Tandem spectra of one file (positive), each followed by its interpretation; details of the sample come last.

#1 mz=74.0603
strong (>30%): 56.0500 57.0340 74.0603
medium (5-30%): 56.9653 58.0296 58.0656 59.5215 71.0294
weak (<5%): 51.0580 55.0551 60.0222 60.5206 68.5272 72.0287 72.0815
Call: Composition C3H8NO+; not identified further. Possibly formed in the source. Elutes at 92 s.
Peaks:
  m/z 74.0603 C3H8NO+ (precursor)
  m/z 58.0296 C2H4NO+ loss of CH4
  m/z 57.0340 C3H5O+ loss of NH3
  m/z 56.0500 C3H6N+ loss of H2O

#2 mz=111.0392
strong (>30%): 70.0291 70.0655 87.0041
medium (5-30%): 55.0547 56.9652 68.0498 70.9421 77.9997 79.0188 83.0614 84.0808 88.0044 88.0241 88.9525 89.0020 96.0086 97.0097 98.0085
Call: No confident match or formula. Elutes at 94 s.

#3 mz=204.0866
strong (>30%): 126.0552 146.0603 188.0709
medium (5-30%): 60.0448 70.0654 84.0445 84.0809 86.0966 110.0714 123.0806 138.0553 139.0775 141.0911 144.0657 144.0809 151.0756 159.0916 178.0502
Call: Tentative composition C8H14NO5+. Much of the strong signal is not assigned to this ion. Elutes at 98 s.

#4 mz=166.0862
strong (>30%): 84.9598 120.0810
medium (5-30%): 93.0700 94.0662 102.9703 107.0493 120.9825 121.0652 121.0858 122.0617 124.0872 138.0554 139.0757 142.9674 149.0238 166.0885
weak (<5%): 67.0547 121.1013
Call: [M+H]+ of C9H11NO2, probably Phenylalanine, NC(Cc1ccccc1)C(=O)O. Much of the strong signal is not assigned to this ion. Elutes at 94 s.

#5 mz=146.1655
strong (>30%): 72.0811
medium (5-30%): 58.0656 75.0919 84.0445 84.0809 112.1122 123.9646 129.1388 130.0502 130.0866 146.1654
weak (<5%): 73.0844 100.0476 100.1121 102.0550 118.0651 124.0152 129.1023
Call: Tentatively spermidine, NCCCCNCCCN (C7H19N3, [M+H]+). Class: Organonitrogen compounds. A better scan would help confirm this. Elutes at 92 s.
Peaks:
  m/z 146.1654 C7H20N3+ (precursor)
  m/z 129.1388 C7H17N2+ loss of NH3
  m/z 75.0919 C3H11N2+ loss of C4H9N
  m/z 72.0811 C4H10N+ loss of C3H10N2
  m/z 58.0656 C3H8N+ loss of C4H12N2
Structure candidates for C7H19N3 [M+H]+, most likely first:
  spermidine, NCCCCNCCCN (0.63)
  something else (0.37)

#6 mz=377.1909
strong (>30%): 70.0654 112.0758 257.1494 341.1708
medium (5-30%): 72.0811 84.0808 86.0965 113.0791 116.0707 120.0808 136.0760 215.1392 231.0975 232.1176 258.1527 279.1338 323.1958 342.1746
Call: C16H29N2O8+; most likely C16H28N2O8 as [M+H]+. No structure assigned. A better scan would help confirm this. Elutes at 102 s.
Peaks:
  m/z 341.1708 C16H25N2O6+ loss of 2 H2O
  m/z 279.1338 C14H19N2O4+ loss of C2H10O4
  m/z 257.1494 C12H21N2O4+
  m/z 232.1176 C10H18NO5+
  m/z 231.0975 C9H15N2O5+
  m/z 215.1392 C10H19N2O3+
  m/z 136.0760 C8H10NO+
  m/z 120.0808 C8H10N+
  m/z 116.0707 C5H10NO2+
  m/z 112.0758 C6H10NO+
  m/z 86.0965 C5H12N+
  m/z 84.0808 C5H10N+
  m/z 72.0811 C4H10N+
  m/z 70.0654 C4H8N+

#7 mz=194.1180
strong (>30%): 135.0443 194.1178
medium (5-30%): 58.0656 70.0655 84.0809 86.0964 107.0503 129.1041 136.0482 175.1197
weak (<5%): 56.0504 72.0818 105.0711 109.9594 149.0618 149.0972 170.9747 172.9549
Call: C11H16NO2+; most likely C11H15NO2 as [M+H]+. No structure assigned. Elutes at 99 s.
Peaks:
  m/z 194.1178 C11H16NO2+ (precursor)
  m/z 135.0443 C8H7O2+ loss of C3H9N
  m/z 107.0503 C7H7O+ loss of C4H9NO
  m/z 86.0964 C5H12N+
  m/z 84.0809 C5H10N+
  m/z 72.0818 C4H10N+
  m/z 70.0655 C4H8N+
  m/z 58.0656 C3H8N+

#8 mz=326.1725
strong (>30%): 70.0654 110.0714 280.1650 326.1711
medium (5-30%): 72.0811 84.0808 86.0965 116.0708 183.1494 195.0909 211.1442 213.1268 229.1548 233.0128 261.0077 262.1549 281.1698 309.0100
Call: C15H24N3O5+; most likely C15H23N3O5 as [M+H]+. No structure assigned. Elutes at 103 s.
Peaks:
  m/z 326.1711 C15H24N3O5+ (precursor)
  m/z 280.1650 C14H22N3O3+ loss of CH2O2
  m/z 262.1549 C14H20N3O2+ loss of CH2O2 + H2O
  m/z 229.1548 C11H21N2O3+ loss of C4H3NO2
  m/z 213.1268 C13H15N3+•
  m/z 211.1442 C11H19N2O2+
  m/z 195.0909 C13H11N2+
  m/z 183.1494 C10H19N2O+
  m/z 116.0708 C5H10NO2+
  m/z 110.0714 C5H8N3+
  m/z 86.0965 C5H12N+
  m/z 84.0808 C5H10N+
  m/z 72.0811 C4H10N+
  m/z 70.0654 C4H8N+

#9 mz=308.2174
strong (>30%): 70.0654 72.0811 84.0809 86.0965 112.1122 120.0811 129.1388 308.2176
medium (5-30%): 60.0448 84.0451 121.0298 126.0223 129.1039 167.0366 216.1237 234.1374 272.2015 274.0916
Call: Tentative composition C13H30N3O5+. Elutes at 91 s.
Peaks:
  m/z 308.2176 C13H30N3O5+ (precursor)
  m/z 216.1237 C10H18NO4+ loss of C3H12N2O
  m/z 129.1388 C7H17N2+
  m/z 120.0811 C8H10N+
  m/z 112.1122 C7H14N+
  m/z 86.0965 C5H12N+
  m/z 84.0809 C5H10N+
  m/z 84.0451 C4H6NO+
  m/z 72.0811 C4H10N+
  m/z 70.0654 C4H8N+
  m/z 60.0448 C2H6NO+
Structure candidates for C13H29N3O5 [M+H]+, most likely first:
  NCCCNCCCCNCC(=O)C(O)C(O)C(O)CO (in silico) (0.12)
  something else (0.88)

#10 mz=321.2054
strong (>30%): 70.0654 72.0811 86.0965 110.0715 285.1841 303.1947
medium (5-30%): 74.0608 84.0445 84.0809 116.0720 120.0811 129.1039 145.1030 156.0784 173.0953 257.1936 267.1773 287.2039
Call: Losses from the precursor: H2O to 303.1947, 2 H2O to 285.1841. Low-mass fragments fit 120.0811 C8H10N+, 86.0965 C5H12N+, 84.0809 C5H10N+, 84.0445 C4H6NO+, 74.0608 C3H8NO+, 72.0811 C4H10N+, 70.0654 C4H8N+. Often a marker: 120.0811 (phenylalanine immonium), 86.0965 (leucine or isoleucine immonium), 84.0809 (lysine or pipecolate immonium); isomers are possible. Elutes at 101 s.

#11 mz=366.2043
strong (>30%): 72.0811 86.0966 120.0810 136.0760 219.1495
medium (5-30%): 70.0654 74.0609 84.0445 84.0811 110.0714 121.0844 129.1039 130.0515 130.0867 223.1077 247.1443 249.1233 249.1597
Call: Tentatively Val-Phe-Thr, CC(C)C(N)C(=O)NC(Cc1ccccc1)C(=O)NC(C(=O)O)C(C)O or a related isomer (C18H27N3O5, [M+H]+). Class: Polypeptides. Elutes at 94 s.
Peaks:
  m/z 249.1597 C14H21N2O2+
  m/z 249.1233 C13H17N2O3+
  m/z 247.1443 C14H19N2O2+
  m/z 223.1077 C11H15N2O3+
  m/z 219.1495 C13H19N2O+
  m/z 136.0760 C8H10NO+
  m/z 130.0867 C6H12NO2+
  m/z 120.0810 C8H10N+
  m/z 110.0714 C5H8N3+
  m/z 86.0966 C5H12N+
  m/z 84.0811 C5H10N+
  m/z 84.0445 C4H6NO+
  m/z 74.0609 C3H8NO+
  m/z 72.0811 C4H10N+
  m/z 70.0654 C4H8N+
Structure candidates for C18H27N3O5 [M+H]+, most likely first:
  Val-Phe-Thr, CC(C)C(N)C(=O)NC(Cc1ccccc1)C(=O)NC(C(=O)O)C(C)O (0.70)
  something else (0.30)

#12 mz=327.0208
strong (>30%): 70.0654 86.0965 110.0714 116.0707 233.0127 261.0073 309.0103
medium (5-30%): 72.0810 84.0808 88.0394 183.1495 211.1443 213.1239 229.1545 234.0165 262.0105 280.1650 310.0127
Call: Tentatively Hirudonucleodisulfide b, CSc1c(C(O)CO)sc2nc3[nH]c(=O)[nH]c(=O)c3nc12 (C11H10N4O4S2, [M+H]+). Class: Pteridines and derivatives. Elutes at 99 s.
Peaks:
  m/z 309.0103 C11H9N4O3S2+ loss of H2O
  m/z 233.0127 C9H5N4O2S+ loss of C2H6O2S
  m/z 110.0714 C5H8N3+
  m/z 88.0394 C3H6NO2+
Structure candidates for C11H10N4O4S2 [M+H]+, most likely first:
  Hirudonucleodisulfide b, CSc1c(C(O)CO)sc2nc3[nH]c(=O)[nH]c(=O)c3nc12 (0.63)
  something else (0.37)

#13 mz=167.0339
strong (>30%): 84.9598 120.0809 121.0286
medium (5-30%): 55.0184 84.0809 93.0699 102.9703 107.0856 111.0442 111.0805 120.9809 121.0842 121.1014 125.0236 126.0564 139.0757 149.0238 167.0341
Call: Losses from the precursor: H2O to 149.0238, C2H2O to 125.0236, CH2O2 to 121.0286. Low-mass fragments fit 55.0184 C3H3O+. Elutes at 100 s.

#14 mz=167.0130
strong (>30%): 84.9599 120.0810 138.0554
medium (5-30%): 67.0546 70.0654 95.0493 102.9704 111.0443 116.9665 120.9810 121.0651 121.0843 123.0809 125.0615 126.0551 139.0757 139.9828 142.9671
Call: Reads as inorganic or metal-containing ion. A better scan would help confirm this. Elutes at 93 s.

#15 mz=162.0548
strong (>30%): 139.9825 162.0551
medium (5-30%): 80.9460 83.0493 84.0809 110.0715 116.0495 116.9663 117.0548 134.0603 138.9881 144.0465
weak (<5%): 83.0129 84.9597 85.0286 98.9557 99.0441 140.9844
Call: Composition C9H8NO2+; not identified further. A better scan would help confirm this. Elutes at 99 s.

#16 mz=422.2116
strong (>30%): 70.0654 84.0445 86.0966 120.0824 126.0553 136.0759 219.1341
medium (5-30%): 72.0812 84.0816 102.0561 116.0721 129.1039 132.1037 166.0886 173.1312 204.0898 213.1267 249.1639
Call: Losses from the precursor: C8H13NO5 to 219.1341. Low-mass fragments fit 102.0561 C4H8NO2+, 86.0966 C5H12N+, 84.0816 C5H10N+, 84.0445 C4H6NO+, 72.0812 C4H10N+, 70.0654 C4H8N+. Often a marker: 86.0966 (leucine or isoleucine immonium), 84.0816 (lysine or pipecolate immonium), 84.0445 (glutamate or glutamine fragment); isomers are possible. Elutes at 99 s.

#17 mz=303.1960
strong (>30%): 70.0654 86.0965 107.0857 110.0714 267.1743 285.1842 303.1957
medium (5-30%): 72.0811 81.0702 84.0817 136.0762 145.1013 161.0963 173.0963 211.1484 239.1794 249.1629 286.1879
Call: Losses from the precursor: H2O to 285.1842, 2 H2O to 267.1743, 3 H2O to 249.1629, CH2O2 + H2O to 239.1794. Low-mass fragments fit 145.1013 C11H13+, 107.0857 C8H11+, 86.0965 C5H12N+, 84.0817 C5H10N+, 81.0702 C6H9+, 72.0811 C4H10N+, 70.0654 C4H8N+. Often a marker: 86.0965 (leucine or isoleucine immonium), 84.0817 (lysine or pipecolate immonium), 70.0654 (proline immonium); isomers are possible. Elutes at 97 s.

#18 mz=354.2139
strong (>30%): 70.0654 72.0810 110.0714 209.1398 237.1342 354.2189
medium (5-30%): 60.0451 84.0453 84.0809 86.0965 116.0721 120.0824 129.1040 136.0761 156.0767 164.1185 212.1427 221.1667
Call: C16H28N5O4+; most likely C16H27N5O4 as [M+H]+. No structure assigned. Class: Polypeptides. Elutes at 102 s.
Peaks:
  m/z 237.1342 C11H17N4O2+
  m/z 209.1398 C10H17N4O+
  m/z 164.1185 C9H14N3+
  m/z 156.0767 C6H10N3O2+
  m/z 136.0761 C8H10NO+
  m/z 110.0714 C5H8N3+
  m/z 86.0965 C5H12N+
  m/z 84.0809 C5H10N+
  m/z 84.0453 C4H6NO+
  m/z 72.0810 C4H10N+
  m/z 70.0654 C4H8N+
  m/z 60.0451 C2H6NO+
Structure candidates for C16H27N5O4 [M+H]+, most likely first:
  CC(C)C(NC(=O)C(NC(=O)C(N)Cc1cnc[nH]1)C(C)C)C(=O)O (0.30)
  something else (0.70)

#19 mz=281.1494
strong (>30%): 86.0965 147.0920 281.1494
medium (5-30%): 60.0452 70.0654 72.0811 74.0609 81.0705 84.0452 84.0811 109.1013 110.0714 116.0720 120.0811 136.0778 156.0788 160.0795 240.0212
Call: C14H21N2O4+; most likely C14H20N2O4 as [M+H]+. No structure assigned. Class: Carboxylic acids and derivatives. Elutes at 91 s.
Peaks:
  m/z 281.1494 C14H21N2O4+ (precursor)
  m/z 147.0920 C9H11N2+
  m/z 120.0811 C8H10N+
  m/z 109.1013 C8H13+
  m/z 86.0965 C5H12N+
  m/z 84.0811 C5H10N+
  m/z 84.0452 C4H6NO+
  m/z 81.0705 C6H9+
  m/z 74.0609 C3H8NO+
  m/z 72.0811 C4H10N+
  m/z 70.0654 C4H8N+
  m/z 60.0452 C2H6NO+

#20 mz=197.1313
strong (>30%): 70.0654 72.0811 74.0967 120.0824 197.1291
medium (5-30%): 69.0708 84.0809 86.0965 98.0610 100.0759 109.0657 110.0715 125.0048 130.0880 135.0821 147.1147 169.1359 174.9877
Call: Losses from the precursor: CO to 169.1359. Low-mass fragments fit 109.0657 C7H9O+, 98.0610 C5H8NO+, 74.0967 C4H12N+, 69.0708 C5H9+. Elutes at 94 s.

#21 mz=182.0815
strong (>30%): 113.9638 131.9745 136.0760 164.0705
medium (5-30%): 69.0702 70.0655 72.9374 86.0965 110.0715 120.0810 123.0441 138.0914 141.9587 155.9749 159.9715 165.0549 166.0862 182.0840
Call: C9H12NO3+; most likely C9H11NO3 as [M+H]+. No structure assigned. Much of the strong signal is not assigned to this ion. Elutes at 102 s.

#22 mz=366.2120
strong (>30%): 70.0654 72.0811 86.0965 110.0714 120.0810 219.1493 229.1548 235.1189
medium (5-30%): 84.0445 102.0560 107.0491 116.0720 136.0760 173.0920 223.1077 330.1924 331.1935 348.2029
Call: C17H28N5O4+; most likely C17H27N5O4 as [M+H]+. No structure assigned. A better scan would help confirm this. Elutes at 100 s.
Peaks:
  m/z 348.2029 C17H26N5O3+ loss of H2O
  m/z 330.1924 C17H24N5O2+ loss of 2 H2O
  m/z 235.1189 C11H15N4O2+
  m/z 229.1548 C11H21N2O3+
  m/z 223.1077 C11H15N2O3+
  m/z 219.1493 C13H19N2O+
  m/z 173.0920 C7H13N2O3+
  m/z 136.0760 C8H10NO+
  m/z 120.0810 C8H10N+
  m/z 110.0714 C5H8N3+
  m/z 107.0491 C7H7O+
  m/z 102.0560 C4H8NO2+
  m/z 86.0965 C5H12N+
  m/z 84.0445 C4H6NO+
  m/z 72.0811 C4H10N+
  m/z 70.0654 C4H8N+

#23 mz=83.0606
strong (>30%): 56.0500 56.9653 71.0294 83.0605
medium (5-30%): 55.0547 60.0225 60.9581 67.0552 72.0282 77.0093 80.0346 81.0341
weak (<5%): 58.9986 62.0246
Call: Tentative composition C4H7N2+. The call may need more than this one scan. Much of the strong signal is not assigned to this ion. Elutes at 93 s.

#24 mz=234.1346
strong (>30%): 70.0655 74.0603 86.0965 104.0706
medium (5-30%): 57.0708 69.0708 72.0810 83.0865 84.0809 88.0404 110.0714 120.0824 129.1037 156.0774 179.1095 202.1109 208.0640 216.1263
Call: Tentatively Methyl pantothenate, COC(=O)CCNC(=O)C(O)C(C)(C)CO (C10H19NO5, [M+H]+). Elutes at 96 s.
Peaks:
  m/z 104.0706 C4H10NO2+
  m/z 88.0404 C3H6NO2+
  m/z 86.0965 C5H12N+
  m/z 84.0809 C5H10N+
  m/z 83.0865 C6H11+
  m/z 74.0603 C3H8NO+
  m/z 72.0810 C4H10N+
  m/z 70.0655 C4H8N+
  m/z 69.0708 C5H9+
  m/z 57.0708 C4H9+
Structure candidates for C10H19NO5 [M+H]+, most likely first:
  Methyl pantothenate, COC(=O)CCNC(=O)C(O)C(C)(C)CO (0.54)
  CC(CC(=O)O)NC(=O)C(O)C(C)(C)CO (0.03)
  something else (0.43)

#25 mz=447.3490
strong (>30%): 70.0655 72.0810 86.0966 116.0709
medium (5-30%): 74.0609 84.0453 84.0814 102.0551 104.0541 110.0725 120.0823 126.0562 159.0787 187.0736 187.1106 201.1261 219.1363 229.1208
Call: Low-mass fragments fit 116.0709 C5H10NO2+, 102.0551 C4H8NO2+, 86.0966 C5H12N+, 84.0814 C5H10N+, 84.0453 C4H6NO+, 74.0609 C3H8NO+, 72.0810 C4H10N+, 70.0655 C4H8N+. Often a marker: 86.0966 (leucine or isoleucine immonium), 84.0453 (glutamate or glutamine fragment), 70.0655 (proline immonium); isomers are possible. Elutes at 98 s.

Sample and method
Organism: Mus musculus
Mass spectrometer: Q-Exactive
Preparation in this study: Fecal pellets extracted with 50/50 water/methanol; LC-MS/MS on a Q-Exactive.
Genotype: LDLR knockout
Setting: On counter
Medium: high-fat diet
Extract: 50/50 water/methanol
Latitude and longitude as deposited: 32.84 N, 117.26 W
Material: feces
Time: collection 10
Treatment: room air control
Cage: 4
Dose: 8 weeks
Study: Mouse Fecal Metabolites
Tags: Mouse, Fecal, Feces
